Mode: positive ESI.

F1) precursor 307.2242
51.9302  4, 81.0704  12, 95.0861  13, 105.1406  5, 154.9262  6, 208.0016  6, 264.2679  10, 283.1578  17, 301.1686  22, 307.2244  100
Fragments with one fitting formula: 95.0861 C7H11+, 81.0704 C6H9+. Observed at 407 s.

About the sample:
Organism: Rattus norvegicus
Instrument: Q Exactive
Study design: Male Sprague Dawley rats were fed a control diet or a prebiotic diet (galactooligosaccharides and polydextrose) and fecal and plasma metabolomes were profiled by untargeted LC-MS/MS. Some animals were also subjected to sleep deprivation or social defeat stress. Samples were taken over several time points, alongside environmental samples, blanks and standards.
Sleep: sleep deprivation
Method: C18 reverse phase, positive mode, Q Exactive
Time: time point 3
Strain: Sprague Dawley
Extract: methanol-water methanol-water (1:1)
Material: feces
Treatment: control diet
Latitude and longitude as deposited: 42.06 N, 87.67 W
Title: ONR Primary - Stool and Plasma
Repository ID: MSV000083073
